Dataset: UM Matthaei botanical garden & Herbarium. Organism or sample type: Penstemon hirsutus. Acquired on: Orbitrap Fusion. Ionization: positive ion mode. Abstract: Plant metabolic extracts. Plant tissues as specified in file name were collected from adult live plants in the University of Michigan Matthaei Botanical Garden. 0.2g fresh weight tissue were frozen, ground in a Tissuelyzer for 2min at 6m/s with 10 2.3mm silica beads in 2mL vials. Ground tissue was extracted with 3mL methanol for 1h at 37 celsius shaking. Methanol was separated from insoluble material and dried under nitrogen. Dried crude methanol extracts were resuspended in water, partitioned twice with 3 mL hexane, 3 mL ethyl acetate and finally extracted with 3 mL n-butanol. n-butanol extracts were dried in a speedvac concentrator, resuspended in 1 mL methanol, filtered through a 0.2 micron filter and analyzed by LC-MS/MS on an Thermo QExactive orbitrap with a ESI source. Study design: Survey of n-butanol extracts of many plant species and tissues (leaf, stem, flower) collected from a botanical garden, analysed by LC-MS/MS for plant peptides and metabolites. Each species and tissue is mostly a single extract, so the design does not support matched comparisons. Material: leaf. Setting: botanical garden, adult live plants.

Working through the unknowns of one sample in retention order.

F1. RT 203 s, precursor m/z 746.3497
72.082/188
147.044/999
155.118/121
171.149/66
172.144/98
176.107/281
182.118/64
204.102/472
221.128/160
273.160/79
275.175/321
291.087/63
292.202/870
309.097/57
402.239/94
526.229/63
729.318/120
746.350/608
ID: Main product ions: 292.202 C16H26N3O2+, 147.044 C9H7O2+. Likely formula C37H51N3O13 ([M+H]+, ion C37H52N3O13+). (p = 0.84)

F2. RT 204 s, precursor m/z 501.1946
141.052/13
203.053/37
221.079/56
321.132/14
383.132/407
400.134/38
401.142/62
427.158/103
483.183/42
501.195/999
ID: Assigned ions: 427.158 C18H28NaO10+, 401.142 C16H26NaO10+, 383.132 C16H24NaO9+, 221.079 C10H14NaO4+. Tentatively Kanokoside B, CC(C)CC(=O)OC1OC=C(COC2OC(CO)C(O)C(O)C2O)C2CC(O)C(O)(CO)C12 or a related isomer (C21H34O12, [M+Na]+). (p = 0.64)

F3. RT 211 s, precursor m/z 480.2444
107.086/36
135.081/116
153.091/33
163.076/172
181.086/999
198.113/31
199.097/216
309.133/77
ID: Peaks explained: 199.097 C10H15O4+, 181.086 C10H13O3+. Tentatively Patrinoside, CC(C)CC(=O)OC1OC=C(COC2OC(CO)C(O)C(O)C2O)C2CC(O)C(CO)C12 or a related isomer (C21H34O11, [M+NH4]+). (p = 0.51).
Structure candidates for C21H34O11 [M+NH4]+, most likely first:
- 29% Patrinoside, CC(C)CC(=O)OC1OC=C(COC2OC(CO)C(O)C(O)C2O)C2CC(O)C(CO)C12
- 9% Valerosidate, CC(C)CC(=O)OC1OC=C(COC2OC(CO)C(O)C(O)C2O)C2CC(O)C(C)(O)C12
- 62% none of these

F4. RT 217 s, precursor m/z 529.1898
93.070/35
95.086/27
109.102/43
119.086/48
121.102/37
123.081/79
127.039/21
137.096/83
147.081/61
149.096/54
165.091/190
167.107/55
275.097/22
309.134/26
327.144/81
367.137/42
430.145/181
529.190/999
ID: Tentative composition C22H34NaO13+. A better scan would help confirm this. (p = 0.79)

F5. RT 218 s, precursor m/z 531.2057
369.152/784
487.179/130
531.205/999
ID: Likely formula C22H36O13 ([M+Na]+, ion C22H36NaO13+). A better scan would help confirm this. (p = 0.90)

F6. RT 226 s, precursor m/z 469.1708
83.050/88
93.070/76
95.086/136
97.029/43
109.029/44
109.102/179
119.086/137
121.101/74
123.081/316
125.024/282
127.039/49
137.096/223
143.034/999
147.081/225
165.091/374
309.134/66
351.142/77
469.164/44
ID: Peaks explained: 143.034 C6H7O4+, 123.081 C8H11O+. Likely formula C22H28O11 ([M+H]+, ion C22H29O11+). (p = 0.84)

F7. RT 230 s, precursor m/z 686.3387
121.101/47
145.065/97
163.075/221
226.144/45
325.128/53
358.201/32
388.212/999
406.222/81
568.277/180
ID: Tentative formulas, best first: C33H52NO14+, score 0.67. The first would be C33H48O14 as [M+NH4]+. Under C33H52NO14+: fragment formulas: 568.277 C28H42NO11+, 388.212 C22H30NO5+, 145.065 C10H9O+.

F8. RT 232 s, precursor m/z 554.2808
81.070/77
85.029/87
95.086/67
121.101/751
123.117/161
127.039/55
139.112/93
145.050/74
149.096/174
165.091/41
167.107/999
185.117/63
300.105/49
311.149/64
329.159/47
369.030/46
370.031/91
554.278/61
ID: Tentative composition C24H44NO13+. This ion alone may not settle the call. (p = 0.77)

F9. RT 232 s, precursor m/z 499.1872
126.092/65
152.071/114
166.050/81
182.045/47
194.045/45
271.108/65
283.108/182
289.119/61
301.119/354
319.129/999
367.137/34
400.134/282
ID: Small ions: 152.071 C8H10NO2+, 126.092 C7H12NO+.

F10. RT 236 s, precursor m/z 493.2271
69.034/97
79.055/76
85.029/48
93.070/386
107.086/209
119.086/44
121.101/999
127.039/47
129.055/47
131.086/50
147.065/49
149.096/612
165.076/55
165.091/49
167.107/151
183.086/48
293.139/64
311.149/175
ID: Likely formula C22H36O12 ([M+H]+, ion C22H37O12+). (p = 0.75)

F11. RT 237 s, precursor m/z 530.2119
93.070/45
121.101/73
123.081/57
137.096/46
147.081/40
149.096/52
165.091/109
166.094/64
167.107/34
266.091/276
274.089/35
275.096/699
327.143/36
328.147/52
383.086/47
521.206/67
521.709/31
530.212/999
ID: Tentative formulas, best first: C26H32N3O9+, score 0.09. Small ions: 137.096 C9H13O+, 123.081 C8H11O+, 93.070 C7H9+.

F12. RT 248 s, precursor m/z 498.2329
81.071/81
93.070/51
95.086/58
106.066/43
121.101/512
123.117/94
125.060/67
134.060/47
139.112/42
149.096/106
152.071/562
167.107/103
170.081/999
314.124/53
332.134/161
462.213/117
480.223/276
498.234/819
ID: Main product ions: 170.081 C8H12NO3+, 152.071 C8H10NO2+. Likely formula C24H35NO10 ([M+H]+, ion C24H36NO10+). (p = 0.83)

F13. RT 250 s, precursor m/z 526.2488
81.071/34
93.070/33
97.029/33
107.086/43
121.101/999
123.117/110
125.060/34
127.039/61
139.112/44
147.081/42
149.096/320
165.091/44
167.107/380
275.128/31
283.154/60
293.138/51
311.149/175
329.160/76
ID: Main product ions: 329.160 C16H25O7+, 283.154 C15H23O5+, 139.112 C9H15O+, 127.039 C6H7O3+, 123.117 C9H15+, 107.086 C8H11+. Tentatively CC(=CCOC1OC(CO)C(O)C(O)C1O)CCC=C(C)C(=O)OC1OC(CO)C(O)C(O)C1O or a related isomer (C22H36O13, [M+NH4]+). (p = 0.51).
Structure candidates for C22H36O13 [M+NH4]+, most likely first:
- 20% CC(=CCOC1OC(CO)C(O)C(O)C1O)CCC=C(C)C(=O)OC1OC(CO)C(O)C(O)C1O
- 3% 6-O-Oleuropeoylsucrose, CC(C)(O)C1CC=C(C(=O)OCC2OC(OC3(CO)OC(CO)C(O)C3O)C(O)C(O)C2O)CC1
- 77% none of these

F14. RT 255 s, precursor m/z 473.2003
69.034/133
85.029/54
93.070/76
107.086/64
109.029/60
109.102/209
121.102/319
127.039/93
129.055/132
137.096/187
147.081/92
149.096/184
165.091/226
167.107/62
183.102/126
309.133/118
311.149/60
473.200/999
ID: Peaks explained: 137.096 C9H13O+, 129.055 C6H9O3+, 109.102 C8H13+, 69.034 C4H5O+. Tentative composition C22H33O11+. (p = 0.52)

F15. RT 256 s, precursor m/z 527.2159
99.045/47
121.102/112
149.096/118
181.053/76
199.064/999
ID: Tentative formulas, best first: C22H39O12S+, score 0.13.
